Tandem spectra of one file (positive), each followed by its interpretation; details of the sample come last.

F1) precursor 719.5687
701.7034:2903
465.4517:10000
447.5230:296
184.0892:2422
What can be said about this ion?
Formula candidates: C39H80N2O7P+, score 0.14. Retention 2512 s.

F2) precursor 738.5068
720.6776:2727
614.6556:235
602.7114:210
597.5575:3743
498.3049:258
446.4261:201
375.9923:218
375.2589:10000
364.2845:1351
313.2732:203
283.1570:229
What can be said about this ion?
Best ion formula, uncertain: C41H73NO8P+. Retention 2522 s.

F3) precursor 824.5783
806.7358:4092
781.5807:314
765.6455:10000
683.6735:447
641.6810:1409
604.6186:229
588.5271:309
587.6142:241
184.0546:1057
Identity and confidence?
Best ion formula, uncertain: C46H83NO9P+. A better scan would help confirm this. Much of the strong signal is not assigned to this ion. Retention 2535 s.

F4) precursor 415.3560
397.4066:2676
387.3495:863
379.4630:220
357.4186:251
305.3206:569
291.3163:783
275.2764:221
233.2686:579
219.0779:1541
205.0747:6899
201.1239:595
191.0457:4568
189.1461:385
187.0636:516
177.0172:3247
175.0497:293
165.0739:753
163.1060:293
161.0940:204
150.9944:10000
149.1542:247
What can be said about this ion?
Ion formula C28H47O2+; adduct and structure open. A better scan would help confirm this. Much of the strong signal is not assigned to this ion. Retention 2538 s.

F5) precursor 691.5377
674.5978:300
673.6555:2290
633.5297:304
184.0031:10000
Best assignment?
Formula candidates: C37H76N2O7P+, score 0.13. Retention 2543 s.

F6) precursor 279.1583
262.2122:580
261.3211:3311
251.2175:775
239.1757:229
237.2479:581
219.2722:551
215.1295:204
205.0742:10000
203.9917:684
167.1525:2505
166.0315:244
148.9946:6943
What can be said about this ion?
Ion formula C16H23O4+; adduct and structure open. A better scan would help confirm this. Much of the strong signal is not assigned to this ion. Retention 2544 s.

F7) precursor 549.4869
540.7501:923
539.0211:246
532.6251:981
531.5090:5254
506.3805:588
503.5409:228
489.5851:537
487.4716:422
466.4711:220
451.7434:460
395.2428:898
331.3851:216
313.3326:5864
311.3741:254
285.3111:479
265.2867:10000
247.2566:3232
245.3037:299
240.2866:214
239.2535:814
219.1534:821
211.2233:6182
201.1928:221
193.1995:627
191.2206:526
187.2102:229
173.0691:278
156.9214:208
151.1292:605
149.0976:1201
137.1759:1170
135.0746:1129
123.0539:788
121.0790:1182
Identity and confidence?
Ion formula C35H65O4+; adduct and structure open. A better scan would help confirm this. Much of the strong signal is not assigned to this ion. Retention 2548 s.

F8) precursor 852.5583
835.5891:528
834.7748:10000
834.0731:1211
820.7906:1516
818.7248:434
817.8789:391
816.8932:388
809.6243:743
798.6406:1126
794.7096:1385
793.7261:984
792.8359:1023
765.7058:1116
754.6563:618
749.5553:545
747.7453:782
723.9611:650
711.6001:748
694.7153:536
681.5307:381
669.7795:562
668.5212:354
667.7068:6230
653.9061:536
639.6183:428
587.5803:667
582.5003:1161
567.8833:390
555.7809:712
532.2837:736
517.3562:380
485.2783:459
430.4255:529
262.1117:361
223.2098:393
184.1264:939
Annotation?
Main product ions: 582.5003 C35H69NO3P+, 430.4255 C26H56NO3+. Best ion formula, uncertain: C43H83NO13P+. Much of the strong signal is not assigned to this ion. Retention 2571 s.

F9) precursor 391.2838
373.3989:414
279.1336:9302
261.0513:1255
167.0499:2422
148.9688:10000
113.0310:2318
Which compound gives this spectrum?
Best ion formula, uncertain: C24H39O4+. A better scan would help confirm this. Much of the strong signal is not assigned to this ion. Retention 2654 s.

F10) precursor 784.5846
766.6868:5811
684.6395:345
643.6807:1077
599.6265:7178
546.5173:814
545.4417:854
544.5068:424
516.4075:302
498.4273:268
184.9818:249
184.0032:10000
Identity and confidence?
A weak lead: PC 36:3, C44H82NO8P, [M+H]+. Retention 2657 s.

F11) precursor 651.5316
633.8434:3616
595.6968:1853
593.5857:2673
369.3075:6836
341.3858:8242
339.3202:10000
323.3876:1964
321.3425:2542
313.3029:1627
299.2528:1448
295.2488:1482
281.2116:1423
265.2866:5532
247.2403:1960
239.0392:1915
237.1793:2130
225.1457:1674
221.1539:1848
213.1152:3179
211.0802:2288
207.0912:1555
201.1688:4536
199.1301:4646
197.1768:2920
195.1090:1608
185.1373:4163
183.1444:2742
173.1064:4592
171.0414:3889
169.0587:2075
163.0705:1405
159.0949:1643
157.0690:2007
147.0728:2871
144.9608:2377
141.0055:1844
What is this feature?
Best ion formula, uncertain: C43H71O4+. A better scan would help confirm this. Much of the strong signal is not assigned to this ion. Retention 2673 s.

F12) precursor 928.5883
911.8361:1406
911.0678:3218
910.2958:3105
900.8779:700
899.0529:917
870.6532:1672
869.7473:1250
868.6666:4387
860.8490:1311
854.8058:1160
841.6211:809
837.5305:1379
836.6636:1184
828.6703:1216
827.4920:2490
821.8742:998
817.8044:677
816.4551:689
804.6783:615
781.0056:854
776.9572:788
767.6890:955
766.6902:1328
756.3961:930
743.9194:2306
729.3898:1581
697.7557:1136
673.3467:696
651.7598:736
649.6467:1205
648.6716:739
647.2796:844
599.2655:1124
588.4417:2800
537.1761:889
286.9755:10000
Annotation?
Best ion formula, uncertain: C49H87NO13P+. Retention 2690 s.

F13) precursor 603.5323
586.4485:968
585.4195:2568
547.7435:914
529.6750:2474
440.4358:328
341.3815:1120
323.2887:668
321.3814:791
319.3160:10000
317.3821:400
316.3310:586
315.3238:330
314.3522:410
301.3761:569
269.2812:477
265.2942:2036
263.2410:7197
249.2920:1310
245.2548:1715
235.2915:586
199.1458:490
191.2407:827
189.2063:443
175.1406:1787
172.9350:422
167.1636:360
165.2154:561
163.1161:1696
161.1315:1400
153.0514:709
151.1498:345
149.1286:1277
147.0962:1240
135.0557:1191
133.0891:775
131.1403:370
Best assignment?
Best ion formula, uncertain: C39H71O4+. Much of the strong signal is not assigned to this ion. Retention 2696 s.

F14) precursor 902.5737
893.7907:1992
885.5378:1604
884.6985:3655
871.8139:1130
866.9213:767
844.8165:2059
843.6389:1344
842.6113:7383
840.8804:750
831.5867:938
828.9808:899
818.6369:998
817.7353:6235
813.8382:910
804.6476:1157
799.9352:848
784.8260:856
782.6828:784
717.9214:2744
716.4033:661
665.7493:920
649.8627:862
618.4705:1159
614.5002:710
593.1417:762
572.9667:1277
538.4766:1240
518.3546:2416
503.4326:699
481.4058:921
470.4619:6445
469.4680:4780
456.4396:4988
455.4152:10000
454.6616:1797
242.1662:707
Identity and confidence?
Best ion formula, uncertain: C47H85NO13P+. This ion alone may not settle the call. Retention 2746 s.

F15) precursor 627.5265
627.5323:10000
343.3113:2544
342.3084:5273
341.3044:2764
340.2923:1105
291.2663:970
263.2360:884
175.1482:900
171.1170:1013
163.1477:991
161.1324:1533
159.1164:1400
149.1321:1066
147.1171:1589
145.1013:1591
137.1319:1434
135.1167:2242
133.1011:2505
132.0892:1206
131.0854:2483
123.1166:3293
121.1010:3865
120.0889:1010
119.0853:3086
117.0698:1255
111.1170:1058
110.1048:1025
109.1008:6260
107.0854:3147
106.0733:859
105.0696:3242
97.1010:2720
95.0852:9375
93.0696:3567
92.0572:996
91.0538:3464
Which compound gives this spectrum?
By mass alone: 123.1166 C9H15+, 121.1010 C9H13+, 109.1008 C8H13+, 107.0854 C8H11+, 105.0696 C8H9+, 95.0852 C7H11+, 93.0696 C7H9+, 91.0538 C7H7+. Retention 2754 s.

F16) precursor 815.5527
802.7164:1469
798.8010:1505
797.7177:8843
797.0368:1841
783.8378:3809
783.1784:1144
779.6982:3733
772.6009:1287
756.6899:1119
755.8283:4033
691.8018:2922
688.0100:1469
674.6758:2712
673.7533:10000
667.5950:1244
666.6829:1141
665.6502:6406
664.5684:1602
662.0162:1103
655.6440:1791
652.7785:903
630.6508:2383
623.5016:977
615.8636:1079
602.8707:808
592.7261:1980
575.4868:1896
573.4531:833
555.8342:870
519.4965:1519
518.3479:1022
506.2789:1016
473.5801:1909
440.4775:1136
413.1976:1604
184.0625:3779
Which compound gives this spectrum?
Best ion formula, uncertain: C43H80N2O10P+. Much of the strong signal is not assigned to this ion. Retention 2764 s.

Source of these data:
Source: Papio anubis
Instrument: LTQ Orbitrap Velos (Thermo Scientific)
Preparation in this study: Lipid extraction from fetal left ventricle tissue; nanoACQUITY UPLC HSS T3 reverse-phase column, positive ESI, LTQ Orbitrap Velos, m/z 200-2000.
Material: fetal cardiac tissue
Project: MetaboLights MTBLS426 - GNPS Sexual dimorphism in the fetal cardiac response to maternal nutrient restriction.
Keywords: Papio anubis
